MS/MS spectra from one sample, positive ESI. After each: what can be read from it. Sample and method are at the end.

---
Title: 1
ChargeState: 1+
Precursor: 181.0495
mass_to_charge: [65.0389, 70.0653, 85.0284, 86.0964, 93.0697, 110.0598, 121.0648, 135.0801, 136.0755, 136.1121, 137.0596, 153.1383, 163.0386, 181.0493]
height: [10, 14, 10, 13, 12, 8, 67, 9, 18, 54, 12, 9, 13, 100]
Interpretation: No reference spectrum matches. No formula scored well. Neutral losses: H2O to 163.0386, CO2 to 137.0596. Low-mass fragments fit 121.0648 C8H9O+, 93.0697 C7H9+, 85.0284 C4H5O2+, 65.0389 C5H5+. It comes off at 109 s.

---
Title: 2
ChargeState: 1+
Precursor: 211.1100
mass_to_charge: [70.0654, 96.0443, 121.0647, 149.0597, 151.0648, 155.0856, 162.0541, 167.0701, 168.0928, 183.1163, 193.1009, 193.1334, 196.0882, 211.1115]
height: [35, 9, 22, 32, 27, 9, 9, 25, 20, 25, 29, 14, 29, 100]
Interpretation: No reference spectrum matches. No formula scored well. Neutral losses: CO to 183.1163. Low-mass fragments fit 155.0856 C12H11+, 121.0647 C8H9O+. It comes off at 100 s.

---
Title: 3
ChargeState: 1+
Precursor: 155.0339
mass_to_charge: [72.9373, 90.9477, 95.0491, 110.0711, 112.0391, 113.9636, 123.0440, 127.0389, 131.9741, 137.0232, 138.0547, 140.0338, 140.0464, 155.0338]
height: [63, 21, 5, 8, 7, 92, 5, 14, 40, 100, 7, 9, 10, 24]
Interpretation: [M+H]+ of C7H6O4; a weak lead is 2,5-dihydroxybenzoic acid, O=C(O)c1cc(O)ccc1O or something close to it. Some main peaks are unassigned, so the spectrum may be mixed. It comes off at 101 s.

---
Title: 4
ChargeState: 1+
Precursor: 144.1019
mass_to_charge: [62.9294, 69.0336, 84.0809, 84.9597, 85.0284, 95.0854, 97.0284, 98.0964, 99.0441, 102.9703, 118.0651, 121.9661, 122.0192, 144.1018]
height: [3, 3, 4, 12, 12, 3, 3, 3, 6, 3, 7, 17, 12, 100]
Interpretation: Ion formula probably C7H14NO2+. The call may need more than this one scan. It comes off at 110 s.

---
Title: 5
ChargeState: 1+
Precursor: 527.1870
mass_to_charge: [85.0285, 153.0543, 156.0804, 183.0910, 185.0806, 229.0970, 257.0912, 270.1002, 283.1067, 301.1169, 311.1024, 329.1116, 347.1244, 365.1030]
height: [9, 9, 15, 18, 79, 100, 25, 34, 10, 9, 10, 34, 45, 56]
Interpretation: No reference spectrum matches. Tentative formulas, best first: C23H31N2O12+ (91% of fragment height). Neutral losses: C6H12O6 to 347.1244. Low-mass fragments fit 156.0804 C11H10N+, 153.0543 C8H9O3+, 85.0285 C4H5O2+. It comes off at 111 s.

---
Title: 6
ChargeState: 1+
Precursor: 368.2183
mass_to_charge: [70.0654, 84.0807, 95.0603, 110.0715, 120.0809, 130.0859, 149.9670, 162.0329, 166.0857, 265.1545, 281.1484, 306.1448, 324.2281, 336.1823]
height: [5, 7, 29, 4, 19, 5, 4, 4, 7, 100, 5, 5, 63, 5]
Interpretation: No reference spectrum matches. Tentative formulas, best first: C18H30N3O5+ (88% of fragment height). Neutral losses: CO2 to 324.2281. Low-mass fragments fit 130.0859 C6H12NO2+, 120.0809 C8H10N+, 95.0603 C5H7N2+, 84.0807 C5H10N+, 70.0654 C4H8N+. Often a marker: 120.0809 (phenylalanine immonium); isomers are possible. It comes off at 102 s.

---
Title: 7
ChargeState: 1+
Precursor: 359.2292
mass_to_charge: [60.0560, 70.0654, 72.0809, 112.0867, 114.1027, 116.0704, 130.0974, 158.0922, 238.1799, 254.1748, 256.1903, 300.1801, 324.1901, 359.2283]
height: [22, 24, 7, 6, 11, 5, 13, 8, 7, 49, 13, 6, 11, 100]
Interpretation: Likely formula C16H30N4O5 ([M+H]+, ion C16H31N4O5+). A better scan would help confirm this. Estimated probability 0.74. It comes off at 101 s.
Peak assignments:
359.2283 precursor
300.1801 C15H26NO5+ loss of CH5N3
256.1903 C14H26NO3+ loss of C2H5N3O2
254.1748 C14H24NO3+ loss of C2H7N3O2
238.1799 C14H24NO2+ loss of C2H7N3O3
158.0922 C6H12N3O2+
130.0974 C5H12N3O+
116.0704 C5H10NO2+
114.1027 C5H12N3+
112.0867 C5H10N3+
72.0809 C4H10N+
70.0654 C4H8N+
Possible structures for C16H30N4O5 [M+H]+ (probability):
Gln-Leu-Val, CC(C)CC(NC(=O)C(N)CCC(N)=O)C(=O)NC(C(=O)O)C(C)C (0.09)
Gln-Ile-Val, CCC(C)C(NC(=O)C(N)CCC(N)=O)C(=O)NC(C(=O)O)C(C)C (0.06)
something else (0.85)

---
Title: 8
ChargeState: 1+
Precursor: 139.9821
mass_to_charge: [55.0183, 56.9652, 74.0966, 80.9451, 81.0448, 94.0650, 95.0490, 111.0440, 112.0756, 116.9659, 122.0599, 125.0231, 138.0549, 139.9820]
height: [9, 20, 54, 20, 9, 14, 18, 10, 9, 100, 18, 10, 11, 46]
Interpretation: Reads as inorganic or metal-containing ion. A better scan would help confirm this. Estimated probability 0.78. It comes off at 111 s.

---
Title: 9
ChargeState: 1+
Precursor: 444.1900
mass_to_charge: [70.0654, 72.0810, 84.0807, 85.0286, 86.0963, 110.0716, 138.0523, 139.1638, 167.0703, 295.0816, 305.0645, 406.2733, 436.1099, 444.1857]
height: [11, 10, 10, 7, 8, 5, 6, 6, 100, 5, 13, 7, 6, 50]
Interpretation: Ion formula probably C21H31KN3O5+. This ion alone may not settle the call. Estimated probability 0.76. It comes off at 110 s.
Peak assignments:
444.1857 precursor
167.0703 C9H11O3+
110.0716 C5H8N3+
86.0963 C5H12N+
85.0286 C4H5O2+
84.0807 C5H10N+
72.0810 C4H10N+
70.0654 C4H8N+

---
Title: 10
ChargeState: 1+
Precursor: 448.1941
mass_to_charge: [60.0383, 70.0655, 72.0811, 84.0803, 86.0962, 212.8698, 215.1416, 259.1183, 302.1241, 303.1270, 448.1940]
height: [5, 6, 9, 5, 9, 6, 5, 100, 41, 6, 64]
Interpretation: Ion formula probably C19H26N7O6+. Likely class: Carboxylic acids and derivatives. Estimated probability 0.60. It comes off at 103 s.
Peak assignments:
448.1940 precursor
302.1241 C14H16N5O3+ loss of C5H10N2O3
86.0962 C5H12N+
84.0803 C5H10N+
72.0811 C4H10N+
70.0655 C4H8N+
Possible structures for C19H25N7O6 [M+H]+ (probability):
NC1=NC2NCC(CNc3ccc(C(=O)NC(CCC(=O)O)C(=O)O)cc3)NC2C(=O)N1 (0.33)
something else (0.67)

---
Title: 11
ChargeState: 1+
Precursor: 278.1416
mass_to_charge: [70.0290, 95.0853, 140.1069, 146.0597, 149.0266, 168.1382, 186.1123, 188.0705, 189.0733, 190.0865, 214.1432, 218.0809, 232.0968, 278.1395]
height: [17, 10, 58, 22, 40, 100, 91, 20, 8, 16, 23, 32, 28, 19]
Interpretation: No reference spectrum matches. Tentative formulas, best first: C12H24NO4S+ (73% of fragment height). Low-mass fragments fit 168.1382 C10H18NO+, 140.1069 C8H14NO+, 95.0853 C7H11+, 70.0290 C3H4NO+. It comes off at 110 s.

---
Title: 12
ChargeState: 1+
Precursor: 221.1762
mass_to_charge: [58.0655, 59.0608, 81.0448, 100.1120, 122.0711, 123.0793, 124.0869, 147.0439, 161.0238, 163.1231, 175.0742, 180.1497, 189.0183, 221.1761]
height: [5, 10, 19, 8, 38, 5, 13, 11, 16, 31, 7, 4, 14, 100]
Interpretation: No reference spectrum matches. Tentative formulas, best first: C12H21N4+ (65% of fragment height). Top candidate: [M+H]+ of C12H20N4. If C12H21N4+: peaks explained: 180.1497 C10H18N3+, 163.1231 C10H15N2+, 124.0869 C6H10N3+, 122.0711 C6H8N3+, 100.1120 C6H14N+, 81.0448 C4H5N2+, 59.0608 C2H7N2+, 58.0655 C3H8N+. It comes off at 111 s.

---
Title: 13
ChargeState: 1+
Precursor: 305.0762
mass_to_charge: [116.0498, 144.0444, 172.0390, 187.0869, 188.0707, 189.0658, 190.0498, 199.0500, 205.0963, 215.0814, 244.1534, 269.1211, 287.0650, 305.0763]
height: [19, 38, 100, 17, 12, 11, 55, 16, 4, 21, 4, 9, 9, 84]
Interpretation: [M+H]+ of C14H12N2O6; a weak lead is 2-(2-oxo-1,2-dihydroquinoline-4-carboxamido)succinic acid, O=C(O)CC(NC(=O)c1cc(O)nc2ccccc12)C(=O)O or something close to it. Likely class: Carboxylic acids and derivatives. Estimated probability 0.50. It comes off at 107 s.
Peak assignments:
305.0763 precursor
287.0650 C14H11N2O5+ loss of H2O
215.0814 C12H11N2O2+ loss of C2H2O4
205.0963 C11H13N2O2+ loss of C3O4
199.0500 C11H7N2O2+ loss of C3H6O4
190.0498 C10H8NO3+ loss of C4H5NO3
189.0658 C10H9N2O2+ loss of C4H4O4
188.0707 C11H10NO2+ loss of C3H3NO4
187.0869 C11H11N2O+ loss of C3H2O5
172.0390 C10H6NO2+ loss of C4H7NO4
144.0444 C9H6NO+ loss of C5H7NO5
116.0498 C8H6N+ loss of C6H7NO6
Possible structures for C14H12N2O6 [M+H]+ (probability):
2-(2-oxo-1,2-dihydroquinoline-4-carboxamido)succinic acid, O=C(O)CC(NC(=O)c1cc(O)nc2ccccc12)C(=O)O (0.30)
something else (0.70)

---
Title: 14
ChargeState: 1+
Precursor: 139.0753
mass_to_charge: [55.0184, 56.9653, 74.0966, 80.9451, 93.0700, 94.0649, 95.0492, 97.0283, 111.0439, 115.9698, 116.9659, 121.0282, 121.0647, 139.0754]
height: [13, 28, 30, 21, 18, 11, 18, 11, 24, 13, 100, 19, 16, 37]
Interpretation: Composition C8H11O2+; not identified further. A better scan would help confirm this. It comes off at 108 s.

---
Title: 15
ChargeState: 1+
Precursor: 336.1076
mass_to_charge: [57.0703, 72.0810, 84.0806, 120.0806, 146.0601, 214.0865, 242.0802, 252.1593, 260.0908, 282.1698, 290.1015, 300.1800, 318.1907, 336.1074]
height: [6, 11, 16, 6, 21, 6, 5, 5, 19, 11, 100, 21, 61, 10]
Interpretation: Ion formula probably C16H18NO7+. Estimated probability 0.88. It comes off at 112 s.
Peak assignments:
336.1074 precursor
290.1015 C15H16NO5+ loss of CH2O2
260.0908 C14H14NO4+ loss of C2H4O3
242.0802 C14H12NO3+ loss of C2H6O4
214.0865 C13H12NO2+ loss of C3H6O5
146.0601 C9H8NO+ loss of C7H10O6
120.0806 C8H10N+
84.0806 C5H10N+
72.0810 C4H10N+
57.0703 C4H9+

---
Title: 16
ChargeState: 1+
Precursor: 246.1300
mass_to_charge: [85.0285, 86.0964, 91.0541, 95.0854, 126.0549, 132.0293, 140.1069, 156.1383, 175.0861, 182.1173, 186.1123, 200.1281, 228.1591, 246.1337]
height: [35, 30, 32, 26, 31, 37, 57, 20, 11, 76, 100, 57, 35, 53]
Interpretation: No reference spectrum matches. No formula scored well. Low-mass fragments fit 95.0854 C7H11+, 91.0541 C7H7+, 86.0964 C5H12N+. Often a marker: 91.0541 (benzyl or tropylium), 86.0964 (leucine or isoleucine immonium); isomers are possible. It comes off at 111 s.

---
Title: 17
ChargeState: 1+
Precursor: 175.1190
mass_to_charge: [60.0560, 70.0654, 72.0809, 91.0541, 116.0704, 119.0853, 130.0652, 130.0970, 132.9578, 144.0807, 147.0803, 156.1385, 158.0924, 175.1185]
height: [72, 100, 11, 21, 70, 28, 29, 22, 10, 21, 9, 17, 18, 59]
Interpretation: Tentatively Arginine, NC(N)=NCCCC(N)C(=O)O (C6H14N4O2, [M+H]+). Likely class: Carboxylic acids and derivatives. A better scan would help confirm this. Estimated probability 0.65. It comes off at 102 s.
Peak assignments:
175.1185 precursor
158.0924 C6H12N3O2+ loss of NH3
130.0970 C5H12N3O+ loss of CH3NO
116.0704 C5H10NO2+ loss of CH5N3
72.0809 C4H10N+ loss of C2H5N3O2
70.0654 C4H8N+ loss of C2H7N3O2
Possible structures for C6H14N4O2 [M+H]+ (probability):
Arginine, NC(N)=NCCCC(N)C(=O)O (0.65)
something else (0.35)

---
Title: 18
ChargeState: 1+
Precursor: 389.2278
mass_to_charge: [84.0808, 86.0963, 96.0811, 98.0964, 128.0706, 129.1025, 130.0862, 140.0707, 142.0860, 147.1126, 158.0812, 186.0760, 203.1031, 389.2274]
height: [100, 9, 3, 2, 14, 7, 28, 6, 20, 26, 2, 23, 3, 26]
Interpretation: Likely formula C18H32N2O7 ([M+H]+, ion C18H33N2O7+). Likely class: Carboxylic acids and derivatives. A better scan would help confirm this. Estimated probability 0.88. It comes off at 102 s.
Peak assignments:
389.2274 precursor
186.0760 C8H12NO4+
147.1126 C6H15N2O2+
142.0860 C7H12NO2+
140.0707 C7H10NO2+
130.0862 C6H12NO2+
129.1025 C6H13N2O+
128.0706 C6H10NO2+
86.0963 C5H12N+
84.0808 C5H10N+

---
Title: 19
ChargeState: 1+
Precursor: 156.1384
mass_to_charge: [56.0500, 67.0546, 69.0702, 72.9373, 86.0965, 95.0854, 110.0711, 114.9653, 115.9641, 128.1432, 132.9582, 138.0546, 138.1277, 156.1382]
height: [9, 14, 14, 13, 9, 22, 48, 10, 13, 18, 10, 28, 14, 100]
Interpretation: Composition C9H18NO+; not identified further. Possibly formed in the source. It comes off at 112 s.

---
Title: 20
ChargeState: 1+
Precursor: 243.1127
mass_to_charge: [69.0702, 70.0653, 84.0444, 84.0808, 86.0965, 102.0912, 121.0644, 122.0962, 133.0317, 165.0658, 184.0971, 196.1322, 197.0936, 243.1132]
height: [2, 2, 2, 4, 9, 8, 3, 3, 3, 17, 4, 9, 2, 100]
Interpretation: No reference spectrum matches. No formula scored well. Neutral losses: C6H6 to 165.0658. Low-mass fragments fit 122.0962 C8H12N+, 121.0644 C8H9O+, 102.0912 C5H12NO+, 86.0965 C5H12N+, 84.0808 C5H10N+, 84.0444 C4H6NO+, 70.0653 C4H8N+, 69.0702 C5H9+. Often a marker: 86.0965 (leucine or isoleucine immonium), 84.0808 (lysine or pipecolate immonium); isomers are possible. It comes off at 108 s.

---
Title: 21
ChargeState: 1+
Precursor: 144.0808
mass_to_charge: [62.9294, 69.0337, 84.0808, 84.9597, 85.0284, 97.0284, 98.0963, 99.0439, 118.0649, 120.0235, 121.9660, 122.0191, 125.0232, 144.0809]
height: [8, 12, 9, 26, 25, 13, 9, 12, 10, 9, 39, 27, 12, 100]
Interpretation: Ion formula probably C10H10N+. Possibly formed in the source. It comes off at 112 s.

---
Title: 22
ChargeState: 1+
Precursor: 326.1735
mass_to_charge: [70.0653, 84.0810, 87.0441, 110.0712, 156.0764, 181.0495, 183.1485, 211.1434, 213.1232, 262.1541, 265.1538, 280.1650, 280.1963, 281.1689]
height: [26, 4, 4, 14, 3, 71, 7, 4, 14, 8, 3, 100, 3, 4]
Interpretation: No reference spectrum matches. No formula scored well. Low-mass fragments fit 110.0712 C5H8N3+, 70.0653 C4H8N+. Often a marker: 70.0653 (proline immonium); isomers are possible. It comes off at 107 s.

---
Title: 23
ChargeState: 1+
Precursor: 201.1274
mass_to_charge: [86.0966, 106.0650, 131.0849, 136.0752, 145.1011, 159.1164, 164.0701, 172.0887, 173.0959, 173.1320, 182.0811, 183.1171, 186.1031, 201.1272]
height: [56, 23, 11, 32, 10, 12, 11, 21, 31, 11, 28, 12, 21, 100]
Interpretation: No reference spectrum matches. No formula scored well. Neutral losses: H2O to 183.1171, CO to 173.1320, C2H4 to 173.0959, C2H2O to 159.1164. Low-mass fragments fit 173.1320 C13H17+, 159.1164 C12H15+, 145.1011 C11H13+, 131.0849 C10H11+. It comes off at 102 s.

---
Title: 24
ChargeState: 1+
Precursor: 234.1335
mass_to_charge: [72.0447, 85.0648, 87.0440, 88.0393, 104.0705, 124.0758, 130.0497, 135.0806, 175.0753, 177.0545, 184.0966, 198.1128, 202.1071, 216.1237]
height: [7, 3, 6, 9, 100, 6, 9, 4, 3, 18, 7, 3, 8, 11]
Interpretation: Tentatively Methyl pantothenate, COC(=O)CCNC(=O)C(O)C(C)(C)CO (C10H19NO5, [M+H]+). Likely class: Carboxylic acids and derivatives. Estimated probability 0.63. It comes off at 102 s.
Peak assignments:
216.1237 C10H18NO4+ loss of H2O
202.1071 C9H16NO4+ loss of CH4O
184.0966 C9H14NO3+ loss of CH6O2
135.0806 C9H11O+ loss of CH9NO4
130.0497 C5H8NO3+ loss of C5H12O2
124.0758 C7H10NO+ loss of C3H10O4
104.0705 C4H10NO2+ loss of C6H10O3
88.0393 C3H6NO2+ loss of C7H14O3
87.0440 C4H7O2+ loss of C6H13NO3
72.0447 C3H6NO+ loss of C7H14O4
Possible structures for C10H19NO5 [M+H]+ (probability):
Methyl pantothenate, COC(=O)CCNC(=O)C(O)C(C)(C)CO (0.63)
something else (0.37)

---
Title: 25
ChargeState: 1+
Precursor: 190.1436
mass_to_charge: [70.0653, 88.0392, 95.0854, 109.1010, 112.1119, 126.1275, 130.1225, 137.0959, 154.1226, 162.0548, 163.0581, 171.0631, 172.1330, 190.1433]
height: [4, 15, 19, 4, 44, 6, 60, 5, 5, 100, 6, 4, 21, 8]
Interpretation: Likely formula C9H19NO3 ([M+H]+, ion C9H20NO3+). Likely class: Carboxylic acids and derivatives. Estimated probability 0.99. It comes off at 106 s.
Peak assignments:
190.1433 precursor
172.1330 C9H18NO2+ loss of H2O
154.1226 C9H16NO+ loss of 2 H2O
137.0959 C9H13O+ loss of 2 H2O + NH3
130.1225 C7H16NO+ loss of C2H4O2
126.1275 C8H16N+ loss of CH2O2 + H2O
112.1119 C7H14N+ loss of C2H6O3
95.0854 C7H11+ loss of C2H9NO3
88.0392 C3H6NO2+ loss of C6H14O
Possible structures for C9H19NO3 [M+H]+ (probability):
CCCCCC(O)C(N)CC(=O)O (in silico) (0.12)
CCCCC(O)CC(N)CC(=O)O (in silico) (0.05)
something else (0.83)

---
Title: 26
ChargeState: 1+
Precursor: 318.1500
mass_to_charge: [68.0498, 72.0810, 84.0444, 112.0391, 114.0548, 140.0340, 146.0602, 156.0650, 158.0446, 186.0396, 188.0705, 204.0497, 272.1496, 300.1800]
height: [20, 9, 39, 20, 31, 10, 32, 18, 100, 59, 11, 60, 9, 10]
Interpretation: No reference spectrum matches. No formula scored well. Low-mass fragments fit 114.0548 C5H8NO2+, 112.0391 C5H6NO2+, 84.0444 C4H6NO+, 72.0810 C4H10N+, 68.0498 C4H6N+. Often a marker: 84.0444 (glutamate or glutamine fragment); isomers are possible. It comes off at 109 s.

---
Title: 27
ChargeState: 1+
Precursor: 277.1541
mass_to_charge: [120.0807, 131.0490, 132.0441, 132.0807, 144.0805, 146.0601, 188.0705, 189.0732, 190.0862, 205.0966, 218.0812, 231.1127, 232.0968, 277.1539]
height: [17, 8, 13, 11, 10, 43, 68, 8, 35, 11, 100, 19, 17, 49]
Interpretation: Ion formula probably C15H21N2O3+. Estimated probability 0.82. It comes off at 103 s.
Peak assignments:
277.1539 precursor
232.0968 C13H14NO3+ loss of C2H7N
231.1127 C13H15N2O2+ loss of C2H6O
218.0812 C12H12NO3+ loss of C3H9N
205.0966 C11H13N2O2+ loss of C4H8O
190.0862 C11H12NO2+ loss of C4H9NO
188.0705 C11H10NO2+ loss of C4H11NO
146.0601 C9H8NO+ loss of C6H13NO2
144.0805 C10H10N+ loss of C5H11NO3
132.0807 C9H10N+ loss of C6H11NO3
132.0441 C8H6NO+ loss of C7H15NO2
131.0490 C9H7O+ loss of C6H14N2O2
120.0807 C8H10N+ loss of C7H11NO3

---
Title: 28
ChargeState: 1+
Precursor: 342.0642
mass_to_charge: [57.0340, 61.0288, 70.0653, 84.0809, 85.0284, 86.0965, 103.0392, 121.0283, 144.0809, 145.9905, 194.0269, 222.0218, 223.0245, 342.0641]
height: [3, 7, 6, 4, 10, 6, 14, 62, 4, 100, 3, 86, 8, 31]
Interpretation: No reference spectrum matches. Tentative formulas, best first: C14H16NO7S+ (97% of fragment height). If C14H16NO7S+: fragments: 222.0218 C10H8NO3S+, 145.9905 C4H4NO3S+, 121.0283 C7H5O2+, 103.0392 C4H7O3+, 85.0284 C4H5O2+, 70.0653 C4H8N+, 61.0288 C2H5O2+. It comes off at 108 s.

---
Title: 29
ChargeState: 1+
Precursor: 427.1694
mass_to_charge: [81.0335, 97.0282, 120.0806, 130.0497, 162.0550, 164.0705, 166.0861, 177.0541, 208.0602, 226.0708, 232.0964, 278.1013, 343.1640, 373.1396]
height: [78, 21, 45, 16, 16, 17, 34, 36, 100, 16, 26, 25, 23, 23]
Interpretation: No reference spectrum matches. Tentative formulas, best first: C19H27N2O9+ (100% of fragment height). Low-mass fragments fit 130.0497 C5H8NO3+, 120.0806 C8H10N+, 97.0282 C5H5O2+, 81.0335 C5H5O+. Often a marker: 120.0806 (phenylalanine immonium); isomers are possible. It comes off at 106 s.

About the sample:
Source given for the study: C57BL/6N
MS platform: Q Exactive
Study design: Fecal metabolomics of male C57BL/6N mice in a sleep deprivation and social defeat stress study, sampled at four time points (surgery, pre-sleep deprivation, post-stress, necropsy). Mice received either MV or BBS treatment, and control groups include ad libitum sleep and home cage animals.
Run details: material: control food; extract: methanol-water (1:1); time: surgery; method: C18 reverse phase, positive mode, Q Exactive; latitude and longitude as deposited: 42.06 N, 87.67 W
Data set: ONR Primary - Stool
Keywords: sleep, GNPS, ONR, Stool, Metabolomics
